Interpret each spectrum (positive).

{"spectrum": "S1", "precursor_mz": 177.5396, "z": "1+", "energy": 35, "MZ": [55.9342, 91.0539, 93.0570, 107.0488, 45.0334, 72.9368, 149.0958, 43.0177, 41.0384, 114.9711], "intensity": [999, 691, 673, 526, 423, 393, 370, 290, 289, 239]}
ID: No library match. No confident formula. It comes off at 448 s.

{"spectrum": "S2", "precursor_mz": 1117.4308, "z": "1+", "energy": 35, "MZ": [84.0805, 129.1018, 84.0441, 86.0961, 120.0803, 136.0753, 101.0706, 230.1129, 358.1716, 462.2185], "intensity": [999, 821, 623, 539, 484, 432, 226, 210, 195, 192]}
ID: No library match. No confident formula. Fragments with one fitting formula: 136.0753 C8H10NO+, 129.1018 C6H13N2O+, 120.0803 C8H10N+, 101.0706 C4H9N2O+, 86.0961 C5H12N+, 84.0805 C5H10N+, 84.0441 C4H6NO+. The spectrum may be mixed. It comes off at 466 s.

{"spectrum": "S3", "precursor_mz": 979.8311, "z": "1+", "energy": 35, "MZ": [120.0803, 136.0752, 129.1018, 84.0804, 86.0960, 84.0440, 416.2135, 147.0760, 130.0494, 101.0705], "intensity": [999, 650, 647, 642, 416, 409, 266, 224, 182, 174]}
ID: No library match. No confident formula. Fragments with one fitting formula: 147.0760 C5H11N2O3+, 136.0752 C8H10NO+, 130.0494 C5H8NO3+, 129.1018 C6H13N2O+, 120.0803 C8H10N+, 101.0705 C4H9N2O+, 86.0960 C5H12N+, 84.0804 C5H10N+, 84.0440 C4H6NO+. The spectrum may be mixed. It comes off at 472 s.

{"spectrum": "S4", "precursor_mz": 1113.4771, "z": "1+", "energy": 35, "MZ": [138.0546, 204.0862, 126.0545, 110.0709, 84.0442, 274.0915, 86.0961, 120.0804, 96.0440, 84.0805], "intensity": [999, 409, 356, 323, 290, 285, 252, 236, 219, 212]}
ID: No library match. No confident formula. Fragments with one fitting formula: 138.0546 C7H8NO2+, 126.0545 C6H8NO2+, 120.0804 C8H10N+, 110.0709 C5H8N3+, 96.0440 C5H6NO+, 86.0961 C5H12N+, 84.0805 C5H10N+, 84.0442 C4H6NO+. It comes off at 445 s.

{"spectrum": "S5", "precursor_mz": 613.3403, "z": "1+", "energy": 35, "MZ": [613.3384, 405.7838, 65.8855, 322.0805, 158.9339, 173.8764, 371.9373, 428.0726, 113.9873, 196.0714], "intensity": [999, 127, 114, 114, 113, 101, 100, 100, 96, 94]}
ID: Ion formula C26H54NaO14+; adduct and structure open. This ion alone may not settle the call. It comes off at 413 s.

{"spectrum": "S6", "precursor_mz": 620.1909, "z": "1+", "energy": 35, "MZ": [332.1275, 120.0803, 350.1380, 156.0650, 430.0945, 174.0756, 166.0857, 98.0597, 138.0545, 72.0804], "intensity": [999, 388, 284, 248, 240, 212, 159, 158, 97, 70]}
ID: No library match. Formula candidates: C28H34N3O11S+ (98% of fragment height). Fragments with one fitting formula: 174.0756 C7H12NO4+, 166.0857 C9H12NO2+, 156.0650 C7H10NO3+, 138.0545 C7H8NO2+, 120.0803 C8H10N+, 98.0597 C5H8NO+, 72.0804 C4H10N+. It comes off at 438 s.

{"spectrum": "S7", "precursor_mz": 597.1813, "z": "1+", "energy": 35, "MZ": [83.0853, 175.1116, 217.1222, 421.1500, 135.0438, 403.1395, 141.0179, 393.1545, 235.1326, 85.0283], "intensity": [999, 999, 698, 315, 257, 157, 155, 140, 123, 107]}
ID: Tentative composition C27H33O15+. It comes off at 440 s.
Fragment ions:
  83.0853: C6H11+
  85.0283: C4H5O2+
  135.0438: C8H7O2+
  141.0179: C6H5O4+
  175.1116: C12H15O+
  217.1222: C14H17O2+
  235.1326: C14H19O3+

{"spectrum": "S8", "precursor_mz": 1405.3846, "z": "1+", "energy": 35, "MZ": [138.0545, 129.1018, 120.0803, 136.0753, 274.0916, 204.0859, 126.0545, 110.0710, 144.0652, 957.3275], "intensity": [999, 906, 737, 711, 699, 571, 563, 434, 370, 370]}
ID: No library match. No confident formula. Fragments with one fitting formula: 144.0652 C6H10NO3+, 138.0545 C7H8NO2+, 136.0753 C8H10NO+, 129.1018 C6H13N2O+, 126.0545 C6H8NO2+, 120.0803 C8H10N+, 110.0710 C5H8N3+. It comes off at 461 s.

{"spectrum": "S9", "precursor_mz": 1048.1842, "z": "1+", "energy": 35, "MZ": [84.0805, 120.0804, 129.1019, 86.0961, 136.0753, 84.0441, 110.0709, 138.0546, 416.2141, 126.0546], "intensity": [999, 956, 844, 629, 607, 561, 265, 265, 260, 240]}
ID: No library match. No confident formula. Fragments with one fitting formula: 138.0546 C7H8NO2+, 136.0753 C8H10NO+, 129.1019 C6H13N2O+, 126.0546 C6H8NO2+, 120.0804 C8H10N+, 110.0709 C5H8N3+, 86.0961 C5H12N+, 84.0805 C5H10N+, 84.0441 C4H6NO+. It comes off at 465 s.

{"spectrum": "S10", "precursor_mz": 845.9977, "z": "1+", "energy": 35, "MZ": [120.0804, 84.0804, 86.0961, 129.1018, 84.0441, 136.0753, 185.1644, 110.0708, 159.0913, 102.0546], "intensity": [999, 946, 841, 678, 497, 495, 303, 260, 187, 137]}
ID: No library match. No confident formula. Fragments with one fitting formula: 159.0913 C10H11N2+, 136.0753 C8H10NO+, 129.1018 C6H13N2O+, 120.0804 C8H10N+, 110.0708 C5H8N3+, 102.0546 C4H8NO2+, 86.0961 C5H12N+, 84.0804 C5H10N+, 84.0441 C4H6NO+. It comes off at 464 s.

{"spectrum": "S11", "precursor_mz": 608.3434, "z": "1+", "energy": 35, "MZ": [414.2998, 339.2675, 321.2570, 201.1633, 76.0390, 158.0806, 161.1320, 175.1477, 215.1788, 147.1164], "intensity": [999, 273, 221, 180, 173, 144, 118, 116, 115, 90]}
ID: Tentative composition C32H50NO10+. Class: Steroids and steroid derivatives. It comes off at 468 s.
Fragment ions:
  76.0390: C2H6NO2+
  147.1164: C11H15+
  158.0806: C7H12NO3+
  161.1320: C12H17+
  175.1477: C13H19+
  201.1633: C15H21+
  215.1788: C16H23+
  321.2570: C24H33+
  339.2675: C24H35O+
  414.2998: C26H40NO3+

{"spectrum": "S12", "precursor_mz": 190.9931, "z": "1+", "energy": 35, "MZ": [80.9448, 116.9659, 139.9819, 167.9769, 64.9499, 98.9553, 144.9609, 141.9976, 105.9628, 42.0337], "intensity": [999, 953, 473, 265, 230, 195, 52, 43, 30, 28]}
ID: Likely inorganic or metal-containing ion. It comes off at 416 s.

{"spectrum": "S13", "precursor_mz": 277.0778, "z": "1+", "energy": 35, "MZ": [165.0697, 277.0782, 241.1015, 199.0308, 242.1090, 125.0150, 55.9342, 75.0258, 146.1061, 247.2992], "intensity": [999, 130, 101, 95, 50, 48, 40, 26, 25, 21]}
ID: Tentatively (2-Chlorophenyl)diphenylmethanol, OC(c1ccccc1)(c1ccccc1)c1ccccc1Cl (C19H15ClO, [M+H-H2O]+). Class: Triphenyl compounds. It comes off at 462 s.
Chance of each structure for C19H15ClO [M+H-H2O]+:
  (2-Chlorophenyl)diphenylmethanol, OC(c1ccccc1)(c1ccccc1)c1ccccc1Cl 0.66
  (4-chlorophenyl)-diphenylmethanol, OC(c1ccccc1)(c1ccccc1)c1ccc(Cl)cc1 0.03
  something else 0.31
Fragment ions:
  125.0150: C7H6Cl+
  165.0697: C13H9+
  199.0308: C13H8Cl+ (C6H6 lost)
  277.0782: C19H14Cl+ (precursor)

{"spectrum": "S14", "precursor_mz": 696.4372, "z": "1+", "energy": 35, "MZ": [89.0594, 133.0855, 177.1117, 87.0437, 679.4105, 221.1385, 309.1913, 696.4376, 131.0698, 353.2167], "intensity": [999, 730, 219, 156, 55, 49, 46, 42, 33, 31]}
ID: Likely HO-PEG15-OH, OCCOCCOCCOCCOCCOCCOCCOCCOCCOCCOCCOCCOCCOCCOCCO (C30H62O16, [M+NH4]+). Class: Organooxygen compounds. It comes off at 420 s.
Chance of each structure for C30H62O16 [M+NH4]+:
  HO-PEG15-OH, OCCOCCOCCOCCOCCOCCOCCOCCOCCOCCOCCOCCOCCOCCOCCO 0.88
  something else 0.12
Fragment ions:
  87.0437: C4H7O2+
  89.0594: C4H9O2+ from *CCOCCO
  133.0855: C6H13O3+ from *CCOCCOCCO
  177.1117: C8H17O4+ from *CCOCCOCCOCCO
  221.1385: C10H21O5+ from *CCOCCOCCOCCOCCO
  679.4105: C30H63O16+ (NH3 lost)
  696.4376: C30H66NO16+ (precursor)

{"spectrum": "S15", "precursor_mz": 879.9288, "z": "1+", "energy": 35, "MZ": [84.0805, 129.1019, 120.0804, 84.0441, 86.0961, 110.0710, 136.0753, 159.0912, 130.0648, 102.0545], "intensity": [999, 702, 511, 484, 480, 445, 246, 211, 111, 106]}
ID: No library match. No confident formula. Fragments with one fitting formula: 159.0912 C10H11N2+, 136.0753 C8H10NO+, 130.0648 C9H8N+, 129.1019 C6H13N2O+, 120.0804 C8H10N+, 110.0710 C5H8N3+, 102.0545 C4H8NO2+, 86.0961 C5H12N+, 84.0805 C5H10N+, 84.0441 C4H6NO+. It comes off at 465 s.

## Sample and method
Organism or sample type: Homo sapiens
Acquired on: Thermo Orbitrap Fusion Lumos Tribrid
Clinical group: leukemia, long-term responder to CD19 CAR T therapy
Time: day 28 after CAR T infusion
Material: bone marrow serum
Treatment: CD19 CAR T cell therapy
Method: reversed-phase positive
Sample metadata: outcome: Long-term responders
Project: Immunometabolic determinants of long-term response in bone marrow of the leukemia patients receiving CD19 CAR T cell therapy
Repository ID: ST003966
